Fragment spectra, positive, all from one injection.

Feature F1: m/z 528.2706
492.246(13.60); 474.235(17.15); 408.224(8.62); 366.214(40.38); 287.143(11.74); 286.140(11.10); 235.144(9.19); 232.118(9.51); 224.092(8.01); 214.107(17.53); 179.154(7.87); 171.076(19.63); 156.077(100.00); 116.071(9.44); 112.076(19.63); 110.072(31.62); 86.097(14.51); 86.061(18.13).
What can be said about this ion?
Formula candidates: C28H38N3O7+ (score 0.67, explains 95%). The first would be C28H37N3O7 as [M+H]+. If C28H38N3O7+: main product ions: 287.143 C21H19O+, 286.140 C12H20N3O5+, 235.144 C13H19N2O2+, 232.118 C10H18NO5+, 224.092 C11H14NO4+, 214.107 C10H16NO4+, 179.154 C11H19N2+, 171.076 C7H11N2O3+, 156.077 C6H10N3O2+, 116.071 C5H10NO2+, 112.076 C6H10NO+, 110.072 C5H8N3+, 86.097 C5H12N+, 86.061 C4H8NO+. Retention 2.2 min.

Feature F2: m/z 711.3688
711.368(26.32) <C31H51N8O11+ precursor>; 525.303(12.43); 496.762(10.52); 440.214(10.02); 422.204(22.64); 365.182(11.96); 337.187(31.10); 329.182(40.04); 272.161(48.19) <C12H22N3O4+>; 266.114(24.61) <C12H16N3O4+>; 254.150(34.30) <C12H20N3O3+>; 226.155(22.57) <C11H20N3O2+>; 197.129(31.88) <C10H17N2O2+>; 187.071(9.80) <C7H11N2O4+>; 173.129(9.84) <C8H17N2O2+>; 169.134(100.00) <C9H17N2O+>; 155.082(79.83) <C7H11N2O2+>; 127.087(46.34) <C6H11N2O+>.
Which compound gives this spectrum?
Ion C31H51N8O11+, likely [M+H]+ of C31H50N8O11; structure open. Retention 2.6 min.

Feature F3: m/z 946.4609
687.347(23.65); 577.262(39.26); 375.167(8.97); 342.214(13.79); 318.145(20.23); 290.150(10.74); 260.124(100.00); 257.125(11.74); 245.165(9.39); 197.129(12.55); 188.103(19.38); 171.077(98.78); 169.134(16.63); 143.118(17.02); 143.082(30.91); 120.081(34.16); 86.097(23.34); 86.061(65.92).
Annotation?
Fragments with one fitting formula: 171.077 C7H11N2O3+, 169.134 C9H17N2O+, 143.118 C7H15N2O+, 143.082 C6H11N2O2+, 120.081 C8H10N+, 86.097 C5H12N+, 86.061 C4H8NO+. Retention 3.2 min.

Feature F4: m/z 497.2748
497.278(14.29) <C22H37N6O7+ precursor>; 383.229(13.38) <C18H31N4O5+>; 382.209(32.93) <C17H28N5O5+>; 354.214(30.91) <C16H28N5O4+>; 325.187(22.51) <C15H25N4O4+>; 297.192(53.71); 269.125(11.35) <C11H17N4O4+>; 212.103(56.69) <C9H14N3O3+>; 211.144(9.61) <C11H19N2O2+>; 197.129(6.14) <C10H17N2O2+>; 183.149(100.00) <C10H19N2O+>; 173.092(22.80) <C7H13N2O3+>; 155.082(24.68) <C7H11N2O2+>; 127.087(25.00) <C6H11N2O+>; 116.071(11.54) <C5H10NO2+>; 115.087(11.36) <C5H11N2O+>; 86.097(12.88) <C5H12N+>; 86.061(8.59) <C4H8NO+>.
Annotation?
Best ion formula, uncertain: C22H37N6O7+. Another ion of the same compound would help confirm this. Retention 2.3 min.

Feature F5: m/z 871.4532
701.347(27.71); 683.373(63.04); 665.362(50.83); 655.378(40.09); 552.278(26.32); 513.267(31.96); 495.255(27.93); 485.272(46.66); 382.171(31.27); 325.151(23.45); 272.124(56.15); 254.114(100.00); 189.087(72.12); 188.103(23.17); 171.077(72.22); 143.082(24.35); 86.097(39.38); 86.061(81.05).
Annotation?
Fragments with one fitting formula: 171.077 C7H11N2O3+, 143.082 C6H11N2O2+, 86.097 C5H12N+, 86.061 C4H8NO+. Retention 3.0 min.

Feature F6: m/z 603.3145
603.315(11.40) <C29H43N6O8+ precursor>; 433.209(8.53) <C21H29N4O6+>; 417.214(44.58) <C21H29N4O5+>; 399.224(44.78) <C18H31N4O6+>; 320.160(12.67) <C16H22N3O4+>; 286.140(100.00) <C12H20N3O5+>; 263.139(57.47) <C14H19N2O3+>; 245.186(15.82) <C12H25N2O3+>; 229.155(55.96) <C11H21N2O3+>; 173.092(34.81) <C7H13N2O3+>; 171.076(46.92) <C7H11N2O3+>; 155.082(33.11) <C7H11N2O2+>; 143.082(18.77) <C6H11N2O2+>; 127.087(21.67) <C6H11N2O+>; 120.081(39.31) <C8H10N+>; 116.071(44.36) <C5H10NO2+>; 86.097(48.80) <C5H12N+>; 86.061(28.20) <C4H8NO+>.
Identity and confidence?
Ion C29H43N6O8+, likely [M+H]+ of C29H42N6O8; structure open. Retention 3.4 min.

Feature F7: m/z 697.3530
697.348(4.74) <C30H49N8O11+ precursor>; 569.293(14.16) <C25H41N6O9+>; 412.219(15.22); 384.224(12.62); 299.135(6.61); 286.140(100.00) <C12H20N3O5+>; 284.160(6.30) <C13H22N3O4+>; 256.166(6.93) <C12H22N3O3+>; 188.103(21.13) <C7H14N3O3+>; 173.092(28.03) <C7H13N2O3+>; 171.076(59.28) <C7H11N2O3+>; 169.134(4.52) <C9H17N2O+>; 155.082(4.75) <C7H11N2O2+>; 143.082(19.08) <C6H11N2O2+>; 127.087(4.95) <C6H11N2O+>; 116.071(38.65) <C5H10NO2+>; 86.097(13.98) <C5H12N+>; 86.061(28.39) <C4H8NO+>.
Best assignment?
[M+H]+ of C30H48N8O11; a weak lead is CC(C)CC(NC(=O)CNC(=O)C1CC(O)CN1C(=O)C(C)NC(=O)CN)C(=O)N1CC(O)CC1C(=O)NCC(=O)N1CCCC1C(=O)O or something close to it. Retention 2.6 min.
Candidates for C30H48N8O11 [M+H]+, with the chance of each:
  CC(C)CC(NC(=O)CNC(=O)C1CC(O)CN1C(=O)C(C)NC(=O)CN)C(=O)N1CC(O)CC1C(=O)NCC(=O)N1CCCC1C(=O)O, p=11%
  other, p=89%

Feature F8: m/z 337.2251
337.223(57.32) <C17H29N4O3+ precursor>; 320.197(46.29) <C17H26N3O3+ (loss of NH3)>; 291.218(8.47) <C16H27N4O+ (loss of CH2O2)>; 274.191(8.01) <C16H24N3O+ (loss of CH5NO2)>; 224.139(9.23) <C11H18N3O2+>; 207.113(7.48) <C11H15N2O2+>; 206.129(8.12) <C11H16N3O+>; 189.102(57.42) <C11H13N2O+>; 178.134(100.00) <C10H16N3+>; 171.077(11.20) <C7H11N2O3+>; 163.123(44.75) <C10H15N2+>; 161.107(43.02) <C10H13N2+>; 151.123(47.95) <C9H15N2+>; 147.055(7.90) <C8H7N2O+>; 143.118(16.86) <C7H15N2O+>; 107.061(8.43) <C6H7N2+>; 95.061(7.93) <C5H7N2+>; 86.097(19.79) <C5H12N+>.
Annotation?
Best ion formula, uncertain: C17H29N4O3+. Retention 2.1 min.

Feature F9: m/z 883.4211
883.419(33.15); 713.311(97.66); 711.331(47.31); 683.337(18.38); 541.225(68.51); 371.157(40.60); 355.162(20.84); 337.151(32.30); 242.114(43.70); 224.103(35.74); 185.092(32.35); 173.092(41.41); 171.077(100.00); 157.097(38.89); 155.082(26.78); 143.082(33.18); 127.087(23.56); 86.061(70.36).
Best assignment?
Fragments with one fitting formula: 173.092 C7H13N2O3+, 171.077 C7H11N2O3+, 157.097 C7H13N2O2+, 155.082 C7H11N2O2+, 143.082 C6H11N2O2+, 127.087 C6H11N2O+, 86.061 C4H8NO+. Retention 2.5 min.

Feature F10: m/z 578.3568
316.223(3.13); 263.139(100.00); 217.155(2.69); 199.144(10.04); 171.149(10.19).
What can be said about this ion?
Formula candidates: C29H48N5O7+ (score 0.13, explains 100%). Fragments with one fitting formula: 171.149 C9H19N2O+. Retention 2.4 min.

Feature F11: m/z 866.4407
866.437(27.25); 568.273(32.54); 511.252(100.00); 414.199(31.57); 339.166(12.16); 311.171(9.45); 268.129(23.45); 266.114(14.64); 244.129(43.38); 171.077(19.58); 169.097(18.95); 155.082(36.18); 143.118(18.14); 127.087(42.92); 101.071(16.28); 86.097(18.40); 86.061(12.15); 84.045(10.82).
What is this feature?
Fragments with one fitting formula: 171.077 C7H11N2O3+, 169.097 C8H13N2O2+, 155.082 C7H11N2O2+, 143.118 C7H15N2O+, 127.087 C6H11N2O+, 101.071 C4H9N2O+, 86.097 C5H12N+, 86.061 C4H8NO+, 84.045 C4H6NO+. Retention 2.4 min.

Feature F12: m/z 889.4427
889.444(7.05) <C40H61N10O13+ precursor>; 630.325(28.03); 602.330(10.10); 577.262(34.64); 517.240(7.79); 344.160(7.69) <C18H22N3O4+>; 318.145(33.40) <C16H20N3O4+>; 290.150(14.87) <C15H20N3O3+>; 260.124(94.48) <C10H18N3O5+>; 242.150(21.95) <C11H20N3O3+>; 188.103(23.32) <C7H14N3O3+>; 185.129(15.27) <C9H17N2O2+>; 171.077(100.00) <C7H11N2O3+>; 157.133(7.76) <C8H17N2O+>; 143.082(29.88) <C6H11N2O2+>; 120.081(34.13) <C8H10N+>; 86.097(22.25) <C5H12N+>; 86.061(60.30) <C4H8NO+>.
Best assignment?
Best ion formula, uncertain: C40H61N10O13+. Retention 3.1 min.

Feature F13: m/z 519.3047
501.293(39.01) <C23H41N4O8+ (loss of H2O)>; 483.282(47.14) <C23H39N4O7+ (loss of 2 H2O)>; 465.271(100.00) <C23H37N4O6+ (loss of 3 H2O)>; 447.260(32.98); 435.260(22.64); 381.250(57.91); 357.250(92.82) <C17H33N4O4+>; 268.165(18.81) <C13H22N3O3+>; 232.118(25.61) <C10H18NO5+>; 214.107(49.37) <C10H16NO4+>; 211.144(19.69) <C11H19N2O2+>; 196.097(22.73) <C10H14NO3+>; 183.149(70.07) <C10H19N2O+>; 147.113(40.06) <C6H15N2O2+>; 130.086(24.28) <C6H12NO2+>; 112.076(20.61) <C6H10NO+>; 86.097(18.42) <C5H12N+>; 84.081(26.03) <C5H10N+>.
Annotation?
Ion C23H43N4O9+, likely [M+H]+ of C23H42N4O9; structure open. Retention 2.0 min.

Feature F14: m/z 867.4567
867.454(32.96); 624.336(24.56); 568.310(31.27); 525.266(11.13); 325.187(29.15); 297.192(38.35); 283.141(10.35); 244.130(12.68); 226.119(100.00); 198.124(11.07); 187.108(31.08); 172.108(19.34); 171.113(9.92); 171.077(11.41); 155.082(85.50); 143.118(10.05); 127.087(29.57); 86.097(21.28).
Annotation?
Fragments with one fitting formula: 172.108 C7H14N3O2+, 171.113 C8H15N2O2+, 171.077 C7H11N2O3+, 155.082 C7H11N2O2+, 143.118 C7H15N2O+, 127.087 C6H11N2O+, 86.097 C5H12N+. Retention 2.8 min.

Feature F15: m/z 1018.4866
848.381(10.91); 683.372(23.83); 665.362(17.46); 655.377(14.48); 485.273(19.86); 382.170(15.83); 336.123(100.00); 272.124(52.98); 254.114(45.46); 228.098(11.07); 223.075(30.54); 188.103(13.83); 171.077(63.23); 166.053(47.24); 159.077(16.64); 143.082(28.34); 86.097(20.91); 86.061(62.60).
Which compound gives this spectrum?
Fragments with one fitting formula: 171.077 C7H11N2O3+, 159.077 C6H11N2O3+, 143.082 C6H11N2O2+, 86.097 C5H12N+, 86.061 C4H8NO+. Retention 3.1 min.

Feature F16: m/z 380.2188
281.150(15.23) <C14H21N2O4+ (loss of C5H9NO)>; 263.139(15.59) <C14H19N2O3+>; 235.144(51.37) <C13H19N2O2+>; 199.144(4.57) <C10H19N2O2+>; 171.149(11.37) <C9H19N2O+>; 136.076(100.00) <C8H10NO+>; 86.097(2.73).
Annotation?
[M+H]+ of C19H29N3O5; a weak lead is Tyr-Val-Val, CC(C)C(NC(=O)C(NC(=O)C(N)Cc1ccc(O)cc1)C(C)C)C(=O)O or something close to it. Retention 2.2 min.
Candidates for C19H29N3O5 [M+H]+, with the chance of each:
  Tyr-Val-Val, CC(C)C(NC(=O)C(NC(=O)C(N)Cc1ccc(O)cc1)C(C)C)C(=O)O, p=43%
  other, p=57%

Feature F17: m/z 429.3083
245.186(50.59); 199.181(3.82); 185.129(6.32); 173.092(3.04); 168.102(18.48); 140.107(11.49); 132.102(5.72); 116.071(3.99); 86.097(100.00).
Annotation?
Formula candidates: C21H41N4O5+ (score 0.31, explains 94%). Fragments with one fitting formula: 140.107 C8H14NO+, 132.102 C6H14NO2+, 86.097 C5H12N+. Retention 2.1 min.

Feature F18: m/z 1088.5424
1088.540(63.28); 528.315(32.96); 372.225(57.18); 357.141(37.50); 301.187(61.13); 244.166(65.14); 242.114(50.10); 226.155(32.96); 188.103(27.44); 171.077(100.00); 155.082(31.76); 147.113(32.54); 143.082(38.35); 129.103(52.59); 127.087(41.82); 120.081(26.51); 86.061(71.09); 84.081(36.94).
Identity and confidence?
Fragments with one fitting formula: 171.077 C7H11N2O3+, 155.082 C7H11N2O2+, 147.113 C6H15N2O2+, 143.082 C6H11N2O2+, 129.103 C6H13N2O+, 127.087 C6H11N2O+, 120.081 C8H10N+, 86.061 C4H8NO+, 84.081 C5H10N+. Retention 2.6 min.

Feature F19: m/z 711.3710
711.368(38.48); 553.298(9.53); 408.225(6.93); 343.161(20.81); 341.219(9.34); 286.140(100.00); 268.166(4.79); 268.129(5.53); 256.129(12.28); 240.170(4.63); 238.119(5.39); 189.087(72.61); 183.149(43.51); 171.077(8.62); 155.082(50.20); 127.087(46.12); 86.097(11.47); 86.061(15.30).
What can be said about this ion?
Fragments with one fitting formula: 171.077 C7H11N2O3+, 155.082 C7H11N2O2+, 127.087 C6H11N2O+, 86.097 C5H12N+, 86.061 C4H8NO+. Retention 2.2 min.

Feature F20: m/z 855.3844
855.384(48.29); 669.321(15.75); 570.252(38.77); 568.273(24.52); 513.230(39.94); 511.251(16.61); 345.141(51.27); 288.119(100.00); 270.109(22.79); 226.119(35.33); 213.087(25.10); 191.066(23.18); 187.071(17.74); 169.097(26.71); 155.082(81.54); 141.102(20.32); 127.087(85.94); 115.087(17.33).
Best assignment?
Fragments with one fitting formula: 169.097 C8H13N2O2+, 155.082 C7H11N2O2+, 141.102 C7H13N2O+, 127.087 C6H11N2O+, 115.087 C5H11N2O+. Retention 1.9 min.

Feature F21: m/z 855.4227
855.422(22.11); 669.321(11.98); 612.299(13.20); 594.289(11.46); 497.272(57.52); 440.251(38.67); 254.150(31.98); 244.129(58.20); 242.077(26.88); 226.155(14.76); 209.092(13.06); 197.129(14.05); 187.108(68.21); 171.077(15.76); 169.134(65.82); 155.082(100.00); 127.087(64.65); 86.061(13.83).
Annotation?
Fragments with one fitting formula: 171.077 C7H11N2O3+, 169.134 C9H17N2O+, 155.082 C7H11N2O2+, 127.087 C6H11N2O+, 86.061 C4H8NO+. Retention 3.0 min.

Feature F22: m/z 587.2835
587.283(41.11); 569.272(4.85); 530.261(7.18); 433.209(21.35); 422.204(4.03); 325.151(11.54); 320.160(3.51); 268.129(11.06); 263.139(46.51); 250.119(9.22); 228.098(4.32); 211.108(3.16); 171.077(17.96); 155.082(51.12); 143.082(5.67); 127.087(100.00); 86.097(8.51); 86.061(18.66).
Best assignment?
Fragments with one fitting formula: 171.077 C7H11N2O3+, 155.082 C7H11N2O2+, 143.082 C6H11N2O2+, 127.087 C6H11N2O+, 86.097 C5H12N+, 86.061 C4H8NO+. Retention 2.9 min.

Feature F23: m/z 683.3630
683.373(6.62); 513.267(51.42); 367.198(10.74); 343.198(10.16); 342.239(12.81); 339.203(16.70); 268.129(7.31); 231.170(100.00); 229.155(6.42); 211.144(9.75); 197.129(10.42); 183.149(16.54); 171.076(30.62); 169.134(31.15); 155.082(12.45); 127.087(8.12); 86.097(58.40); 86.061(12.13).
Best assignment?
Fragments with one fitting formula: 171.076 C7H11N2O3+, 169.134 C9H17N2O+, 155.082 C7H11N2O2+, 127.087 C6H11N2O+, 86.097 C5H12N+, 86.061 C4H8NO+. Retention 2.8 min.

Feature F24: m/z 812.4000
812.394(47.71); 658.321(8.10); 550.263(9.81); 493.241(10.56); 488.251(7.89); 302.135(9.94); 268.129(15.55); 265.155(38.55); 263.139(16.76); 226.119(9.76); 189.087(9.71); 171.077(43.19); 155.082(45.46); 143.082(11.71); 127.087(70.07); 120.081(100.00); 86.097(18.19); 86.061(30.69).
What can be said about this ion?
Fragments with one fitting formula: 171.077 C7H11N2O3+, 155.082 C7H11N2O2+, 143.082 C6H11N2O2+, 127.087 C6H11N2O+, 120.081 C8H10N+, 86.097 C5H12N+, 86.061 C4H8NO+. Retention 3.2 min.

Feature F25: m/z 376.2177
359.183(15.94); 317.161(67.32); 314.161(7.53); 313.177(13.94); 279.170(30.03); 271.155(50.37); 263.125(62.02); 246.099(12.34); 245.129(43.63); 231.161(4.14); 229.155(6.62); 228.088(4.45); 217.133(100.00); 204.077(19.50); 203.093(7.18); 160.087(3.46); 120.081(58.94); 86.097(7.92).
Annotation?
Fragments with one fitting formula: 120.081 C8H10N+, 86.097 C5H12N+. Retention 3.4 min.

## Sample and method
Mass spectrometer: Q Exactive
Extract: PPL SPE, not acidified
Run type: medium control
Method: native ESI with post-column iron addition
Medium: iron-supplemented medium
Title: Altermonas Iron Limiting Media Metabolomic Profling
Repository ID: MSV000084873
